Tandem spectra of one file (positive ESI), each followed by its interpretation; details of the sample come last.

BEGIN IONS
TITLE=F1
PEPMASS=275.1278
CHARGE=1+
145.101 16 C11H13+
159.117 16 C12H15+
173.096 20 C12H13O+
187.112 22 C13H15O+ (C3H4O3 lost)
198.157 55
201.091 19 C13H13O2+ (C3H6O2 lost)
215.106 37 C14H15O2+ (C2H4O2 lost)
215.143 16
226.152 100
275.127 45 C16H19O4+ precursor
END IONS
The ion is C16H19O4+. RT 8.2 min.

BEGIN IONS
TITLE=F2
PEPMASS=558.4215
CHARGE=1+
99.080 5 C6H11O+
115.075 11 C6H11O2+
117.091 100 C6H13O2+
175.133 51 C9H19O3+
233.175 25 C12H25O4+
291.216 9 C15H31O5+
309.228 5 C15H33O6+
477.174 5
541.395 30 C27H57O10+ (NH3 lost)
558.423 7 C27H60NO10+ precursor
END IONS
[M+NH4]+ of C27H56O10; a weak lead is PPG (9), CC(O)COC(C)COC(C)COC(C)COC(C)COC(C)COC(C)COC(C)COC(C)CO or something close to it. RT 8.2 min.
Ranked candidates for C27H56O10 [M+NH4]+: PPG (9), CC(O)COC(C)COC(C)COC(C)COC(C)COC(C)COC(C)COC(C)COC(C)CO (0.47) | something else (0.53)

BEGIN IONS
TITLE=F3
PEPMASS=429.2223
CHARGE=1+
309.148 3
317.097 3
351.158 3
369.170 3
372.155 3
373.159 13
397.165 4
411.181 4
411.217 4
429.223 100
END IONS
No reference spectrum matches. No formula scored well. Precursor loses C4H8 to 373.159. RT 8.6 min.

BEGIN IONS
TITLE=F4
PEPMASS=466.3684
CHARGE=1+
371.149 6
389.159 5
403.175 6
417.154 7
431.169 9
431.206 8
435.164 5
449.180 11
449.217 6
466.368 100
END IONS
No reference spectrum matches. No formula scored well. RT 7.2 min.

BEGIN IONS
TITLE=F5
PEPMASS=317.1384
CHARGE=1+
197.095 30 C14H13O+
211.111 35 C15H15O+
215.106 26 C14H15O2+
229.121 34 C15H17O2+ (C3H4O3 lost)
243.100 30 C15H15O3+ (C3H6O2 lost)
257.079 28
257.116 51
257.152 28
271.132 36 C17H19O3+ (CH2O2 lost)
317.137 100 C18H21O5+ precursor
END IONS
The ion is C18H21O5+. RT 6.5 min.

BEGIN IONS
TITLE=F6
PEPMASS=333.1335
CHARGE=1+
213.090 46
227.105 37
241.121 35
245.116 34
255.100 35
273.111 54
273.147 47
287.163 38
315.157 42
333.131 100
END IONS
The ion is C18H21O6+. RT 6.9 min.

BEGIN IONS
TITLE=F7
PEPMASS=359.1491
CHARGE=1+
140.107 43
158.117 69
159.121 41
172.133 37
190.144 41
301.143 49 C18H21O4+ (C2H2O2 lost)
325.256 52
329.138 36 C19H21O5+ (CH2O lost)
343.154 42
343.267 100
END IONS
Best ion formula, uncertain: C20H23O6+. RT 7.2 min.

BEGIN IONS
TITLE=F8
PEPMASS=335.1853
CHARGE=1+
215.107 36 C14H15O2+
235.090 100
261.148 40 C16H21O3+ (C3H6O2 lost)
262.090 69
275.122 99
275.164 50 C17H23O3+ (C2H4O2 lost)
286.090 59
303.159 78 C18H23O4+ (CH4O lost)
317.132 87
335.185 81 C19H27O5+ precursor
END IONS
Best ion formula, uncertain: C19H27O5+. RT 8.7 min.

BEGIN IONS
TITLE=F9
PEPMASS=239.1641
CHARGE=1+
55.054 40 C4H7+
69.070 62 C5H9+
81.070 55 C6H9+
83.085 48 C6H11+
93.070 34 C7H9+
95.085 92 C7H11+
97.101 43 C7H13+
121.101 50 C9H13+
177.163 44 C13H21+ (CH2O3 lost)
194.190 100
END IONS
The ion is C14H23O3+. RT 9.0 min.

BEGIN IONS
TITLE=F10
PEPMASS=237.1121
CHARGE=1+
97.065 21 C6H9O+
109.065 23 C7H9O+
119.085 21 C9H11+
133.101 24 C10H13+
161.096 55 C11H13O+ (C2H4O3 lost)
175.112 36 C12H15O+ (CH2O3 lost)
179.107 70 C11H15O2+ (C2H2O2 lost)
193.122 24 C12H17O2+ (CO2 lost)
203.106 56
221.117 100
END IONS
The ion is C13H17O4+. RT 6.6 min.

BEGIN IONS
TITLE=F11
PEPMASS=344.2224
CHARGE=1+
85.028 30 C4H5O2+
98.060 15 C5H8NO+
99.044 17 C5H7O2+
185.096 63 C13H13O+
202.122 16 C13H16NO+
241.235 14
277.143 13
285.112 14
327.144 17
344.222 100 C21H30NO3+ precursor
END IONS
Best ion formula, uncertain: C21H30NO3+. RT 8.0 min.

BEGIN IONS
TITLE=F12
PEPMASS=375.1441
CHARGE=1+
227.106 28 C15H15O2+
269.117 34 C17H17O3+
273.123 60
297.112 28 C18H17O4+ (C2H6O3 lost)
301.118 27
315.123 40 C18H19O5+ (C2H4O2 lost)
315.159 27
329.138 36 C19H21O5+ (CH2O2 lost)
357.133 28 C20H21O6+ (H2O lost)
375.145 100 C20H23O7+ precursor
END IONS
The ion is C20H23O7+. Possibly formed in the source. RT 6.0 min.

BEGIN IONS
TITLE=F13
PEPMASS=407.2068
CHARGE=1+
269.117 24
283.133 24
297.148 26 C19H21O3+
315.159 33 C19H23O4+ (C3H8O3 lost)
329.175 38 C20H25O4+ (C2H6O3 lost)
347.185 26 C20H27O5+ (C2H4O2 lost)
357.169 33 C21H25O5+ (CH6O2 lost)
375.144 28
375.180 43 C21H27O6+ (CH4O lost)
407.206 100 C22H31O7+ precursor
END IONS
Likely formula C22H30O7 ([M+H]+, ion C22H31O7+). RT 8.6 min.

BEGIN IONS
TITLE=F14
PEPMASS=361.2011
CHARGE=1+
121.101 17 C9H13+
241.121 17 C16H17O2+
269.152 18 C18H21O2+ (C3H8O3 lost)
283.168 18
287.163 19 C18H23O3+ (C3H6O2 lost)
301.178 23
329.137 16
329.173 38
343.189 23 C21H27O4+ (H2O lost)
361.199 100 C21H29O5+ precursor
END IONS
The ion is C21H29O5+. RT 9.4 min.

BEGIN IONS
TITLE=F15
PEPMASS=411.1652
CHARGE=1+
231.102 56 C14H15O3+
273.113 71 C16H17O4+
287.128 57 C17H19O4+
301.108 65
315.123 61 C18H19O5+ (C2H8O4 lost)
333.134 100 C18H21O6+ (C2H6O3 lost)
361.129 63
379.141 64
393.156 94
411.163 63 C20H27O9+ precursor
END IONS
Likely formula C20H26O9 ([M+H]+, ion C20H27O9+). RT 6.0 min.

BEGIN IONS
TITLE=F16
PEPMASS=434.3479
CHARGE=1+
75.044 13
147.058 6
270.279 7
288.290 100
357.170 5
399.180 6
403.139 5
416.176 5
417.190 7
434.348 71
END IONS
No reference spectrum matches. Ranked ion formulas (unconfirmed): C23H48NO6+ 0.51. Under C23H48NO6+: fragments: 288.290 C17H38NO2+, 270.279 C17H36NO+, 75.044 C3H7O2+. Precursor loses C6H10O4 to 288.290. RT 7.5 min.

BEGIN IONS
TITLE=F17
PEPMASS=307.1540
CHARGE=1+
173.096 26 C12H13O+
187.112 28 C13H15O+
219.065 41 C12H11O4+ (C5H12O lost)
219.138 37 C14H19O2+ (C3H4O3 lost)
229.122 24 C15H17O2+ (C2H6O3 lost)
233.153 44 C15H21O2+ (C2H2O3 lost)
247.133 35 C15H19O3+ (C2H4O2 lost)
275.128 37 C16H19O4+ (CH4O lost)
275.164 100
307.154 67 C17H23O5+ precursor
END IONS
Likely formula C17H22O5 ([M+H]+, ion C17H23O5+). RT 8.4 min.

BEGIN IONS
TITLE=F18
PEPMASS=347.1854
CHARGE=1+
213.126 21 C15H17O+
227.142 24 C16H19O+
255.137 30 C17H19O2+ (C3H8O3 lost)
269.152 25
273.147 20
287.126 24
287.163 40
315.157 36
329.173 25
347.183 100 C20H27O5+ precursor
END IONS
The ion is C20H27O5+. RT 9.2 min.

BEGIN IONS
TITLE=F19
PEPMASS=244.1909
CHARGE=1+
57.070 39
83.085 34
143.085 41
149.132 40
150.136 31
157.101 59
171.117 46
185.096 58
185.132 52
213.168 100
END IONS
The ion is C13H26NO3+. A better scan would help confirm this. Some main peaks are unassigned, so the spectrum may be mixed. RT 7.9 min.

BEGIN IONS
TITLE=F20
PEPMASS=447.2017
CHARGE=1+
295.133 14 C19H19O3+
369.170 19 C22H25O5+ (C2H6O3 lost)
387.144 14 C21H23O7+ (C3H8O lost)
387.181 16 C22H27O6+ (C2H4O2 lost)
397.164 15 C23H25O6+ (CH6O2 lost)
415.139 16
415.176 19
429.154 15
429.191 25 C24H29O7+ (H2O lost)
447.201 100 C24H31O8+ precursor
END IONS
Best ion formula, uncertain: C24H31O8+. The call may need more than this one scan. RT 7.1 min.

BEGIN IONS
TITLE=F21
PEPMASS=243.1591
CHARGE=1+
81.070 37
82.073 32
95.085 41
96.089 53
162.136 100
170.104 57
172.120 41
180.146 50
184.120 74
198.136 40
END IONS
Best ion formula, uncertain: C13H23O4+. Some main peaks are unassigned, so the spectrum may be mixed. RT 9.1 min.

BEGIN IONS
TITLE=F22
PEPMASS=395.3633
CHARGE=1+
81.070 11 C6H9+
95.085 13 C7H11+
107.085 12 C8H11+
109.065 12 C7H9O+
121.101 13 C9H13+
123.080 11 C8H11O+
133.101 12 C10H13+
197.201 41 C12H25N2+
377.353 39 C24H45N2O+ (H2O lost)
395.363 100 C24H47N2O2+ precursor
END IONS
Best ion formula, uncertain: C24H47N2O2+. A better scan would help confirm this. RT 9.4 min.

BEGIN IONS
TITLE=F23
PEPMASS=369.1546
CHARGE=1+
203.106 62 C13H15O2+
217.086 63 C13H13O3+
231.101 96 C14H15O3+
259.096 73 C15H15O4+
277.107 58 C15H17O5+ (C3H8O3 lost)
291.122 100 C16H19O5+ (C2H6O3 lost)
309.133 63 C16H21O6+ (C2H4O2 lost)
309.149 68
319.117 73 C17H19O6+ (CH6O2 lost)
337.128 61 C17H21O7+ (CH4O lost)
END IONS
Likely formula C18H24O8 ([M+H]+, ion C18H25O8+). RT 6.2 min.

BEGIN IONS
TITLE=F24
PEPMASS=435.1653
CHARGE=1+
297.112 18 C18H17O4+
315.122 16 C18H19O5+
357.133 18 C20H21O6+ (C2H6O3 lost)
357.170 20 C21H25O5+ (CH2O4 lost)
375.144 20 C20H23O7+ (C2H4O2 lost)
385.164 16
403.139 24 C21H23O8+ (CH4O lost)
403.176 16
417.191 29
435.164 100 C22H27O9+ precursor
END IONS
Likely formula C22H26O9 ([M+H]+, ion C22H27O9+). A better scan would help confirm this. RT 7.0 min.

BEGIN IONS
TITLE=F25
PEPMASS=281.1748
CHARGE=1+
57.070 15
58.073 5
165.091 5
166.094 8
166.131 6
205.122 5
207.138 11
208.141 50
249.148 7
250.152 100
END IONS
Best ion formula, uncertain: C16H25O4+. Some main peaks are unassigned, so the spectrum may be mixed. RT 9.2 min.

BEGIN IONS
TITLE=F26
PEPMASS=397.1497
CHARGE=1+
217.086 80 C13H13O3+
231.101 100 C14H15O3+
259.096 89 C15H15O4+
287.091 76 C16H15O5+
287.128 76 C17H19O4+
305.102 80 C16H17O6+ (C3H8O3 lost)
319.117 99 C17H19O6+ (C2H6O3 lost)
319.154 79 C18H23O5+ (CH2O4 lost)
337.128 81 C17H21O7+ (C2H4O2 lost)
347.112 75 C18H19O7+ (CH6O2 lost)
END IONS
Likely formula C19H24O9 ([M+H]+, ion C19H25O9+). RT 6.3 min.

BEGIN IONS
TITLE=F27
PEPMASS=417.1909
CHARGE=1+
226.216 24
279.138 15 C19H19O2+
297.148 14 C19H21O3+
325.143 15 C20H21O4+ (C3H8O3 lost)
339.159 18 C21H23O4+ (C2H6O3 lost)
357.169 20 C21H25O5+ (C2H4O2 lost)
385.165 20 C22H25O6+ (CH4O lost)
399.180 19 C23H27O6+ (H2O lost)
399.217 15
417.190 100 C23H29O7+ precursor
END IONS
Likely formula C23H28O7 ([M+H]+, ion C23H29O7+). RT 8.3 min.

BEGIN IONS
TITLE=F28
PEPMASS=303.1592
95.085 24 C7H11+
183.116 25 C14H15+
225.127 25 C16H17O+ (C2H6O3 lost)
229.122 34 C15H17O2+ (C3H6O2 lost)
243.101 29 C15H15O3+ (C3H8O lost)
243.138 50 C16H19O2+ (C2H4O2 lost)
254.183 87
271.133 26 C17H19O3+ (CH4O lost)
285.148 23 C18H21O3+ (H2O lost)
303.159 100 C18H23O4+ precursor
END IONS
The ion is C18H23O4+. RT 9.1 min.

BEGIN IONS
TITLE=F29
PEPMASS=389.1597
241.122 21 C16H17O2+
269.117 27 C17H17O3+
283.133 24 C18H19O3+
311.128 21 C19H19O4+ (C2H6O3 lost)
329.138 33 C19H21O5+ (C2H4O2 lost)
329.998 33
357.134 23 C20H21O6+ (CH4O lost)
371.149 22 C21H23O6+ (H2O lost)
371.185 24
389.159 100 C21H25O7+ precursor
END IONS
The ion is C21H25O7+. RT 6.9 min.

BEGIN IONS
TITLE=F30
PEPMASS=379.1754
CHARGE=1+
201.091 62 C13H13O2+
215.107 70 C14H15O2+
243.102 86 C15H15O3+
257.117 64 C16H17O3+
261.112 66 C15H17O4+
271.096 61
289.107 61 C16H17O5+ (C4H10O2 lost)
303.123 100 C17H19O5+ (C3H8O2 lost)
331.118 61 C18H19O6+ (C2H8O lost)
349.128 83 C18H21O7+ (C2H6 lost)
END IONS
Likely formula C20H26O7 ([M+H]+, ion C20H27O7+). RT 6.5 min.

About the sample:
MS platform: Orbitrap Fusion Lumos
Run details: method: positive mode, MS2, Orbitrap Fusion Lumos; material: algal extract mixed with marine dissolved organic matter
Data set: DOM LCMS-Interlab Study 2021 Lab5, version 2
